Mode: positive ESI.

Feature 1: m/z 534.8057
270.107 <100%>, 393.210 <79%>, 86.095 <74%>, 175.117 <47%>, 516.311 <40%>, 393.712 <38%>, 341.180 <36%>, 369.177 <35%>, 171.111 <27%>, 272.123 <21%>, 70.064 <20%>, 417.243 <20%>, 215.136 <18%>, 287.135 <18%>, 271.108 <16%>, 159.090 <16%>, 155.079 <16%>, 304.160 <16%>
Small ions: 86.095 C5H12N+, 70.064 C4H8N+. Often a marker: 86.095 (leucine or isoleucine immonium), 70.064 (proline immonium); isomers are possible. It comes off at 207 s.

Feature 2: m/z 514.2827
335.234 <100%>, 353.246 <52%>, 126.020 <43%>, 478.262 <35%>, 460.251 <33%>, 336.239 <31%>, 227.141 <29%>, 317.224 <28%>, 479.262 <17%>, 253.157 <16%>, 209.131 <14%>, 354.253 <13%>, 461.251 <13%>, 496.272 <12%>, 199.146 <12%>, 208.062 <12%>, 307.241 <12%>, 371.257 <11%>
[M+H]+ of C26H43NO7S; a weak lead is 7-oxo-taurodeoxycholate, CC(CCC(=O)NCCS(=O)(=O)O)C1CCC2C3C(=O)CC4CC(O)CCC4(C)C3CC(O)C12C or something close to it. Class: Steroids and steroid derivatives. Confidence 0.51. It comes off at 246 s.
Annotated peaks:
- m/z 496.272 C26H42NO6S+ (loss of H2O)
- m/z 461.251 C23H41O7S+ (loss of C3H3N)
- m/z 460.251 C26H38NO4S+ (loss of 3 H2O)
- m/z 253.157 C18H21O+
- m/z 227.141 C16H19O+
- m/z 209.131 C16H17+
- m/z 208.062 C7H14NO4S+
- m/z 199.146 C15H19+
- m/z 126.020 C2H8NO3S+
Structure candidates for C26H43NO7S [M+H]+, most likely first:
- 7-oxo-taurodeoxycholate, CC(CCC(=O)NCCS(=O)(=O)O)C1CCC2C3C(=O)CC4CC(O)CCC4(C)C3CC(O)C12C (0.25)
- CC(CCC(=O)NCCS(=O)(=O)O)C1CCC23C4C(CC(O)C12C)C1(C)CCC(O)CC1CC43O (0.07)
- CC(CCC(=O)NCCS(=O)(=O)O)C1CCC2C3C(=O)C(O)C4CC(O)CCC4(C)C3CCC12C (in silico) (0.03)
- none of these (0.65)

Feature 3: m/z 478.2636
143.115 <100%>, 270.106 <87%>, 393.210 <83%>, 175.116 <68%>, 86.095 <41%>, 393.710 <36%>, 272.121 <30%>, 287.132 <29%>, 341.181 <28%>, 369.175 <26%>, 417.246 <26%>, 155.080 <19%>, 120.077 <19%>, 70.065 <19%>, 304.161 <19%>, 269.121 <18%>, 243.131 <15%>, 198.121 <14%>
Likely formula C23H35N5O6 ([M+H]+, ion C23H36N5O6+). This scan alone may not settle the call. Confidence 0.79. It comes off at 184 s.
Annotated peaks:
- m/z 417.246 C22H33N4O4+ (loss of CH3NO2)
- m/z 393.210 C19H29N4O5+ (loss of C4H7NO)
- m/z 287.132 C11H19N4O5+
- m/z 272.121 C11H18N3O5+
- m/z 270.106 C11H16N3O5+
- m/z 269.121 C11H17N4O4+
- m/z 243.131 C11H19N2O4+
- m/z 198.121 C9H16N3O2+
- m/z 175.116 C6H15N4O2+
- m/z 155.080 C7H11N2O2+
- m/z 86.095 C5H12N+
- m/z 70.065 C4H8N+
Structure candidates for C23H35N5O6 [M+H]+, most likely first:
- CC(C)CC(NC(=O)C(CCC(N)=O)NC(=O)C(C)NC(=O)C(N)Cc1ccccc1)C(=O)O (in silico) (0.10)
- none of these (0.90)

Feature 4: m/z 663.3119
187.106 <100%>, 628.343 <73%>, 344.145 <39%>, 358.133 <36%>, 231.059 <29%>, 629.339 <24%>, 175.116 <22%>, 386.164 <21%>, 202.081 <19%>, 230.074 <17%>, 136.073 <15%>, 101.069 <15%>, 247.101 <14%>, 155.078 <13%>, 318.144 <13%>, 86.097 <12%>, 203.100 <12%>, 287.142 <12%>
Small ions: 101.069 C4H9N2O+, 86.097 C5H12N+. It comes off at 183 s.

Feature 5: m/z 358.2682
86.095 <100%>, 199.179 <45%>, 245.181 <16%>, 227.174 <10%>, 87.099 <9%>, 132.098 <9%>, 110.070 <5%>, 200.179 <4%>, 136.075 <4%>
Likely formula C18H35N3O4 ([M+H]+, ion C18H36N3O4+). Confidence 0.99. It comes off at 215 s.
Annotated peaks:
- m/z 245.181 C12H25N2O3+
- m/z 227.174 C12H23N2O2+
- m/z 199.179 C11H23N2O+
- m/z 110.070 C5H8N3+
- m/z 86.095 C5H12N+
Structure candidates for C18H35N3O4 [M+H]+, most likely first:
- Leu-leu-leu, CC(C)CC(N)C(=O)NC(CC(C)C)C(=O)NC(CC(C)C)C(=O)O (0.15)
- Ile-Ile-Ile, CCC(C)C(N)C(=O)NC(C(=O)NC(C(=O)O)C(C)CC)C(C)CC (0.04)
- none of these (0.81)

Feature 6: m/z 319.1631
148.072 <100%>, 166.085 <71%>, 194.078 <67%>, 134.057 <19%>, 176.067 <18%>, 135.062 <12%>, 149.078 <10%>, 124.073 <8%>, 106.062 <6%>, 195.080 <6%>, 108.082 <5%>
Likely formula C17H22N2O4 ([M+H]+, ion C17H23N2O4+). Confidence 0.87. It comes off at 235 s.
Annotated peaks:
- m/z 194.078 C10H12NO3+
- m/z 166.085 C9H12NO2+
- m/z 134.057 C8H8NO+
- m/z 124.073 C7H10NO+

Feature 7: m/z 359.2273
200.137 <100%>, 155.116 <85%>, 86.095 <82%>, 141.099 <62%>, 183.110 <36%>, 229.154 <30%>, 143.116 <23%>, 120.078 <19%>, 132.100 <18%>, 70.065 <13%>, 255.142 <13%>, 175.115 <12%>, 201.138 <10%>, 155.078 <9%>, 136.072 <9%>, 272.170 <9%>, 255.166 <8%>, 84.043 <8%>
[M+H]+ of C16H30N4O5; a weak lead is Asn-Ile-Leu, CCC(C)C(NC(=O)C(N)CC(N)=O)C(=O)NC(CC(C)C)C(=O)O or something close to it. Class: Polypeptides. Confidence 0.52. It comes off at 173 s.
Annotated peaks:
- m/z 255.142 C11H19N4O3+
- m/z 200.137 C9H18N3O2+
- m/z 183.110 C9H15N2O2+
- m/z 155.116 C8H15N2O+
- m/z 155.078 C7H11N2O2+
- m/z 143.116 C7H15N2O+
- m/z 141.099 C7H13N2O+
- m/z 132.100 C6H14NO2+
- m/z 86.095 C5H12N+
- m/z 84.043 C4H6NO+
- m/z 70.065 C4H8N+

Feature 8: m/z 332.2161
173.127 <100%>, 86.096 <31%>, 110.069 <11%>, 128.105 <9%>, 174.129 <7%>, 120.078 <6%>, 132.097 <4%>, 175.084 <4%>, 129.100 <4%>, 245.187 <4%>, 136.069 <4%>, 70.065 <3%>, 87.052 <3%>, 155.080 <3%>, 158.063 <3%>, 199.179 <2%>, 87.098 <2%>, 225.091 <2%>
[M+H]+ of C15H29N3O5; a weak lead is Ser-Ile-Leu, CCC(C)C(NC(=O)C(N)CO)C(=O)NC(CC(C)C)C(=O)O or something close to it. Class: Carboxylic acids and derivatives. Confidence 0.51. It comes off at 186 s.
Annotated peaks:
- m/z 173.127 C8H17N2O2+
- m/z 128.105 C7H14NO+
- m/z 110.069 C5H8N3+
- m/z 86.096 C5H12N+
Structure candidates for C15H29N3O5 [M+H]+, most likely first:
- Ser-Ile-Ile, CCC(C)C(NC(=O)C(NC(=O)C(N)CO)C(C)CC)C(=O)O (0.16)
- Ser-Ile-Leu, CCC(C)C(NC(=O)C(N)CO)C(=O)NC(CC(C)C)C(=O)O (0.10)
- Ser-Leu-Leu, CC(C)CC(NC(=O)C(CC(C)C)NC(=O)C(N)CO)C(=O)O (0.04)
- Ser-Leu-Ile, CCC(C)C(NC(=O)C(CC(C)C)NC(=O)C(N)CO)C(=O)O (0.04)
- none of these (0.66)

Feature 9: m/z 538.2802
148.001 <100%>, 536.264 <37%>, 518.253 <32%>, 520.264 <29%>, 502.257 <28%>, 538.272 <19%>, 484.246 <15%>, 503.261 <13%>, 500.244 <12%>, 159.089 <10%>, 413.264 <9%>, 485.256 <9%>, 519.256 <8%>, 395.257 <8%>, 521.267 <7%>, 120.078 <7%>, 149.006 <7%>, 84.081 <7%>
Likely Taurocholic acid, CC(CCC(=O)NCCS(=O)(=O)O)C1CCC2C3C(O)CC4CC(O)CCC4(C)C3CC(O)C12C or a close isomer (C26H45NO7S, [M+Na]+). Class: Steroids and steroid derivatives. Confidence 0.73. It comes off at 244 s.
Annotated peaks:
- m/z 538.272 C26H45NNaO7S+ (precursor)
- m/z 520.264 C26H43NNaO6S+ (loss of H2O)
- m/z 485.256 C25H41O7S+ (loss of CH4NNa)
- m/z 84.081 C5H10N+
Structure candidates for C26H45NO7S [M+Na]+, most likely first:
- taurohyocholic acid, CC(CCC(=O)NCCS(=O)(=O)O)C1CCC2C3C(O)C(O)C4CC(O)CCC4(C)C3CCC12C (0.16)
- Taurocholic acid, CC(CCC(=O)NCCS(=O)(=O)O)C1CCC2C3C(O)CC4CC(O)CCC4(C)C3CC(O)C12C (0.12)
- CC(CCC(=O)NCCS(=O)(=O)O)C1CCC2C3CC(O)C4CC(O)CCC4(C)C3CC(O)C12C (0.04)
- CC(CCC(=O)NCCS(=O)(=O)O)C1CCC2C3C(O)CC4CC(O)CCC4(C)C3C(O)CC12C (0.03)
- none of these (0.65)

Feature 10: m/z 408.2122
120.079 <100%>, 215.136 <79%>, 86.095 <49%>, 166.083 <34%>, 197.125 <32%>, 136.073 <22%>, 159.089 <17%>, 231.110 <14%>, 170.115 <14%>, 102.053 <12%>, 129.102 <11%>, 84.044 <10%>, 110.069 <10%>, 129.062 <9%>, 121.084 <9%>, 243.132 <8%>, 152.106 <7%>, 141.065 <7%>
[M+H]+ of C20H29N3O6; a weak lead is Glu-Ile-Phe, CCC(C)C(NC(=O)C(N)CCC(=O)O)C(=O)NC(Cc1ccccc1)C(=O)O or something close to it. Class: Polypeptides. Confidence 0.53. It comes off at 198 s.
Annotated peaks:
- m/z 243.132 C11H19N2O4+
- m/z 231.110 C13H15N2O2+
- m/z 215.136 C10H19N2O3+
- m/z 197.125 C10H17N2O2+
- m/z 170.115 C9H16NO2+
- m/z 166.083 C9H12NO2+
- m/z 159.089 C10H11N2+
- m/z 152.106 C9H14NO+
- m/z 141.065 C6H9N2O2+
- m/z 129.102 C6H13N2O+
- m/z 110.069 C5H8N3+
- m/z 102.053 C4H8NO2+
- m/z 86.095 C5H12N+
- m/z 84.044 C4H6NO+
Structure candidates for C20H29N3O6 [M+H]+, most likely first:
- Glu-Leu-Phe, CC(C)CC(NC(=O)C(N)CCC(=O)O)C(=O)NC(Cc1ccccc1)C(=O)O (0.30)
- Glu-Ile-Phe, CCC(C)C(NC(=O)C(N)CCC(=O)O)C(=O)NC(Cc1ccccc1)C(=O)O (0.28)
- none of these (0.42)

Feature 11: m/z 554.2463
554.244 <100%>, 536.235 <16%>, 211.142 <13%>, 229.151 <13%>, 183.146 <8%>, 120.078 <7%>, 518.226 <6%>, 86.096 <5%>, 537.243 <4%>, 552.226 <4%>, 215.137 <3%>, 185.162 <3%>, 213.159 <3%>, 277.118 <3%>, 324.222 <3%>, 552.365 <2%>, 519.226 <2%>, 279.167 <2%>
Mass differences fit H2O to 536.235, 2 H2O to 518.226. Small ions: 86.096 C5H12N+. Often a marker: 86.096 (leucine or isoleucine immonium); isomers are possible. Candidate ion formulas, none certain: C27H37N3NaO8+ (93% of fragment height); C29H36N3O8+ (89% of fragment height). It comes off at 240 s.

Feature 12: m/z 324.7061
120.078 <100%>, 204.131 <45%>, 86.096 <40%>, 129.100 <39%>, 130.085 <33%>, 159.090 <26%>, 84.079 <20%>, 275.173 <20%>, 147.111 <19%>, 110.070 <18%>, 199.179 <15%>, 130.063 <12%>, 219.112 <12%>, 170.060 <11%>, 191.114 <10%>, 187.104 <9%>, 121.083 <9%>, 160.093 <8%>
Small ions: 86.096 C5H12N+, 84.079 C5H10N+. Often a marker: 86.096 (leucine or isoleucine immonium), 84.079 (lysine or pipecolate immonium); isomers are possible. It comes off at 183 s.

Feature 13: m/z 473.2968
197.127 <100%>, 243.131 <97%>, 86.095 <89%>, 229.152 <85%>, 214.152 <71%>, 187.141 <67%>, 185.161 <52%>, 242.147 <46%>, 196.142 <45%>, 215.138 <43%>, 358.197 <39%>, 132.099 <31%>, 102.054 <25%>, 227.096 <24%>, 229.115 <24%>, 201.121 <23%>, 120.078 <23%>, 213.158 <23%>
Likely formula C22H40N4O7 ([M+H]+, ion C22H41N4O7+). This scan alone may not settle the call. Confidence 0.85. It comes off at 199 s.
Annotated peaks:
- m/z 243.131 C11H19N2O4+
- m/z 242.147 C11H20N3O3+
- m/z 229.152 C11H21N2O3+
- m/z 229.115 C10H17N2O4+
- m/z 227.096 C5H15N4O6+
- m/z 215.138 C10H19N2O3+
- m/z 214.152 C10H20N3O2+
- m/z 213.158 C11H21N2O2+
- m/z 201.121 C9H17N2O3+
- m/z 197.127 C10H17N2O2+
- m/z 196.142 C10H18N3O+
- m/z 187.141 C9H19N2O2+
- m/z 102.054 C4H8NO2+
- m/z 86.095 C5H12N+

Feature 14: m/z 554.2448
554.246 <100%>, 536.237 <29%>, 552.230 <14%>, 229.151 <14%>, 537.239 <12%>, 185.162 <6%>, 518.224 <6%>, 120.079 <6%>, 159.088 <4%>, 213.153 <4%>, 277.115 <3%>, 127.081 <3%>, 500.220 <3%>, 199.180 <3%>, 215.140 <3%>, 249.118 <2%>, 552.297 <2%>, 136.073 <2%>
Mass differences fit 2 H2O to 518.224. Candidate ion formulas, none certain: C29H36N3O8+ (85% of fragment height). It comes off at 244 s.

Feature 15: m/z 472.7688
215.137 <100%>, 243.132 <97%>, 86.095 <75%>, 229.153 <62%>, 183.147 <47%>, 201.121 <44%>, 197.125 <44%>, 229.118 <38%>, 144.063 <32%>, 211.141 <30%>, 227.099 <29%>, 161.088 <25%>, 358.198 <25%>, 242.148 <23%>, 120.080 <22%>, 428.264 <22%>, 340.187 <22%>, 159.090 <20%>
Small ions: 86.095 C5H12N+. Often a marker: 86.095 (leucine or isoleucine immonium); isomers are possible. It comes off at 203 s.

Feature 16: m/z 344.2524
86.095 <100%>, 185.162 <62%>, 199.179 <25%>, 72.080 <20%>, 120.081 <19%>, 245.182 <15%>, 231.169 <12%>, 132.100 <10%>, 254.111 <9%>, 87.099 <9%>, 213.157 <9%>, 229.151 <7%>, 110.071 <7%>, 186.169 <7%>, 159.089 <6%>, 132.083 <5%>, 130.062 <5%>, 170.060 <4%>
[M+H]+ of C17H33N3O4; a weak lead is Val-Leu-Ile, CCC(C)C(NC(=O)C(CC(C)C)NC(=O)C(N)C(C)C)C(=O)O or something close to it. Class: Polypeptides. Confidence 0.51. It comes off at 194 s.
Annotated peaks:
- m/z 245.182 C12H25N2O3+ (loss of C5H9NO)
- m/z 231.169 C11H23N2O3+
- m/z 229.151 C11H21N2O3+
- m/z 213.157 C11H21N2O2+
- m/z 199.179 C11H23N2O+
- m/z 185.162 C10H21N2O+
- m/z 170.060 C11H8NO+
- m/z 159.089 C10H11N2+
- m/z 132.100 C6H14NO2+
- m/z 86.095 C5H12N+
- m/z 72.080 C4H10N+
Structure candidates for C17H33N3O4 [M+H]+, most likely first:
- Val-Ile-Ile, CCC(C)C(NC(=O)C(NC(=O)C(N)C(C)C)C(C)CC)C(=O)O (0.06)
- Val-Ile-Leu, CCC(C)C(NC(=O)C(N)C(C)C)C(=O)NC(CC(C)C)C(=O)O (0.04)
- Val-Leu-Ile, CCC(C)C(NC(=O)C(CC(C)C)NC(=O)C(N)C(C)C)C(=O)O (0.03)
- none of these (0.87)

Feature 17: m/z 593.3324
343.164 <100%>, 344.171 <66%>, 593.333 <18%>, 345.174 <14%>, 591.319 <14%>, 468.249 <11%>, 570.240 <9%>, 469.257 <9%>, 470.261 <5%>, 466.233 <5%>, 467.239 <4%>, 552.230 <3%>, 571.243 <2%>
Likely formula C33H44N4O6 ([M+H]+, ion C33H45N4O6+). Class: Tetrapyrroles and derivatives. Confidence 0.87. It comes off at 248 s.
Annotated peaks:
- m/z 593.333 C33H45N4O6+ (precursor)
- m/z 468.249 C31H34NO3+
- m/z 344.171 C22H22N3O+
Structure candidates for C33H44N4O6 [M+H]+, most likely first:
- CCC1=C(C)C(=O)NC1CC1=NC(=Cc2[nH]c(CC3NC(=O)C(CC)C3C)c(C)c2CCC(=O)O)C(CCC(=O)O)=C1C (in silico) (0.12)
- CCC=C(C)C(Cc1[nH]c(C=C2N=C(CC3NC(=O)C(C)=C3CC)C(C)=C2CCC(=O)O)c(CCC(=O)O)c1C)NC=O (0.04)
- none of these (0.84)

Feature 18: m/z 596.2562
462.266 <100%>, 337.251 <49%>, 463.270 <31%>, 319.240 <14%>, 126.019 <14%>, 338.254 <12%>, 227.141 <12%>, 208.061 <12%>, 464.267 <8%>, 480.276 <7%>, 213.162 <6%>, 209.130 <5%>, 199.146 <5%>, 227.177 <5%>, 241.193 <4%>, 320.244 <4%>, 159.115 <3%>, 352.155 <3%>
[M+H]+ of C26H45NO10S2; a weak lead is 3-Sulfocholyltaurine, CC(CCC(=O)NCCS(=O)(=O)O)C1CCC2C3C(O)CC4CC(OS(=O)(=O)O)CCC4(C)C3CC(O)C12C or something close to it. Class: Steroids and steroid derivatives. Confidence 0.53. It comes off at 230 s.
Annotated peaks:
- m/z 464.267 C22H42NO7S+
- m/z 241.193 C18H25+
- m/z 227.177 C17H23+
- m/z 227.141 C16H19O+
- m/z 213.162 C16H21+
- m/z 209.130 C16H17+
- m/z 208.061 C7H14NO4S+
- m/z 199.146 C15H19+
- m/z 126.019 C2H8NO3S+
Structure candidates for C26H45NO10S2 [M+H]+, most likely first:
- 3-Sulfocholyltaurine, CC(CCC(=O)NCCS(=O)(=O)O)C1CCC2C3C(O)CC4CC(OS(=O)(=O)O)CCC4(C)C3CC(O)C12C (0.40)
- CC(CCC(=O)NCCS(=O)(=O)O)C1CCC2C3C(OS(=O)(=O)O)CC4CC(O)CCC4(C)C3CC(O)C12C (0.13)
- CC(CCC(=O)NCCS(=O)(=O)O)C1CCC2C3C(OS(=O)(=O)O)C(O)C4CC(O)CCC4(C)C3CCC12C (0.06)
- none of these (0.41)

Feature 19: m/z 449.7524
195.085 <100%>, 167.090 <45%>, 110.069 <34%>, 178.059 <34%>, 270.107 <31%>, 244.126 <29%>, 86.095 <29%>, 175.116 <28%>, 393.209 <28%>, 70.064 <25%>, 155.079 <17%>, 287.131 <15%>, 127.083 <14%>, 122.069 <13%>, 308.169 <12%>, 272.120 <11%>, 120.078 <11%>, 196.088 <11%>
Small ions: 86.095 C5H12N+, 70.064 C4H8N+. Often a marker: 86.095 (leucine or isoleucine immonium), 70.064 (proline immonium); isomers are possible. It comes off at 178 s.

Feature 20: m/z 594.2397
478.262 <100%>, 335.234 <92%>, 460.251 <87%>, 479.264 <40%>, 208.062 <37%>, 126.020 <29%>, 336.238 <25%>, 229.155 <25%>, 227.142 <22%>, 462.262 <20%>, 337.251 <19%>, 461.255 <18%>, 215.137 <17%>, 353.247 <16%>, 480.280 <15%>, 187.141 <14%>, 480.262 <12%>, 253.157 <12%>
Likely formula C26H43NO10S2 ([M+H]+, ion C26H44NO10S2+). Class: Steroids and steroid derivatives. Confidence 0.81. It comes off at 229 s.
Annotated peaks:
- m/z 480.280 C22H42NO10+
- m/z 480.262 C22H42NO8S+
- m/z 253.157 C18H21O+
- m/z 229.155 C16H21O+
- m/z 227.142 C16H19O+
- m/z 208.062 C7H14NO4S+
- m/z 126.020 C2H8NO3S+

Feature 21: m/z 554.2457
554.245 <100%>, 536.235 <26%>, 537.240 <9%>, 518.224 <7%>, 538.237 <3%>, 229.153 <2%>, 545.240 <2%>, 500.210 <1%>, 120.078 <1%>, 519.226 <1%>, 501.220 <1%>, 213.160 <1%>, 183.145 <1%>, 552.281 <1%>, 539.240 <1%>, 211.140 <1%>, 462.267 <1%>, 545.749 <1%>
Mass differences fit H2O to 536.235, 2 H2O to 518.224. Candidate ion formulas, none certain: C29H36N3O8+ (71% of fragment height); C27H37N3NaO8+ (77% of fragment height). It comes off at 242 s.

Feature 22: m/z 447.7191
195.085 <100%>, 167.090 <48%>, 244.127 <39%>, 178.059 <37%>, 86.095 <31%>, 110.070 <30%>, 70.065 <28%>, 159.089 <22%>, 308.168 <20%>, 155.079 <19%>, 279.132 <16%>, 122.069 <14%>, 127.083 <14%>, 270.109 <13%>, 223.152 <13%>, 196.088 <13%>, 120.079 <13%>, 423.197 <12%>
Small ions: 86.095 C5H12N+, 70.065 C4H8N+. Often a marker: 86.095 (leucine or isoleucine immonium), 70.065 (proline immonium); isomers are possible. It comes off at 178 s.

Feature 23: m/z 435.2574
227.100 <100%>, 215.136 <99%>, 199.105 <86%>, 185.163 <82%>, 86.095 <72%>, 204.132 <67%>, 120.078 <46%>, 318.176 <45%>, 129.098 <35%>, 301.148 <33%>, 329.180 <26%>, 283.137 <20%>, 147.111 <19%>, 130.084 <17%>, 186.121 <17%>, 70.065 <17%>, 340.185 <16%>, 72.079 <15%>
Small ions: 86.095 C5H12N+, 72.079 C4H10N+, 70.065 C4H8N+. Often a marker: 86.095 (leucine or isoleucine immonium), 70.065 (proline immonium); isomers are possible. It comes off at 176 s.

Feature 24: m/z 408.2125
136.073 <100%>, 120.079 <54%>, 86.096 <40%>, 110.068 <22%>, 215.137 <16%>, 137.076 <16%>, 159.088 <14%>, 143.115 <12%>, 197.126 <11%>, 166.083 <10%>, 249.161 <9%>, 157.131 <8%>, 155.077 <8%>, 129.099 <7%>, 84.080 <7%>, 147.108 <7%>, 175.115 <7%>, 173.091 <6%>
Likely formula C20H29N3O6 ([M+H]+, ion C20H30N3O6+). Confidence 0.94. It comes off at 200 s.
Annotated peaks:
- m/z 249.161 C19H21+
- m/z 215.137 C10H19N2O3+
- m/z 197.126 C10H17N2O2+
- m/z 173.091 C7H13N2O3+
- m/z 157.131 C8H17N2O+
- m/z 143.115 C7H15N2O+
- m/z 86.096 C5H12N+
- m/z 84.080 C5H10N+
Structure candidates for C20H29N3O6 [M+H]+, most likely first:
- Glu-Ile-Phe, CCC(C)C(NC(=O)C(N)CCC(=O)O)C(=O)NC(Cc1ccccc1)C(=O)O (0.15)
- Glu-Leu-Phe, CC(C)CC(NC(=O)C(N)CCC(=O)O)C(=O)NC(Cc1ccccc1)C(=O)O (0.12)
- none of these (0.73)

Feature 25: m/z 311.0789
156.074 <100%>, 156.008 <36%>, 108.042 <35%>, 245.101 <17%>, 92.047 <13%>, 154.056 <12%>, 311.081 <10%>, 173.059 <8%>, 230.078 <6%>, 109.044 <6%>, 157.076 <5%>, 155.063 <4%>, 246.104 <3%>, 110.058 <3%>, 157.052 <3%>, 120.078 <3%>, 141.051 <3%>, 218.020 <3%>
Likely Sulfadimethoxine, COc1cc(NS(=O)(=O)c2ccc(N)cc2)nc(OC)n1 (C12H14N4O4S, [M+H]+). Class: Benzene and substituted derivatives. Confidence 0.79. It comes off at 235 s.
Annotated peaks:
- m/z 311.081 C12H15N4O4S+ (precursor)
- m/z 245.101 C12H13N4O2+ (loss of H2O2S)
- m/z 156.074 C6H10N3O2+ from *Nc1cc(OC)nc(OC)n1
- m/z 92.047 C6H6N+ from *c1ccc(N)cc1
Structure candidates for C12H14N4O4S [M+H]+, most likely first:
- Sulfadimethoxine, COc1cc(NS(=O)(=O)c2ccc(N)cc2)nc(OC)n1 (0.79)
- sulphamoprine, COc1cc(OC)nc(NS(=O)(=O)c2ccc(N)cc2)n1 (0.09)
- Sulfadoxine, COc1ncnc(NS(=O)(=O)c2ccc(N)cc2)c1OC (0.05)
- none of these (0.07)

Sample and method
Organism: Mus musculus
Mass spectrometer: impact
Method: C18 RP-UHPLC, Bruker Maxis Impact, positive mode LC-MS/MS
Tags: GNPS, Metabolomics, mus musculus
Repository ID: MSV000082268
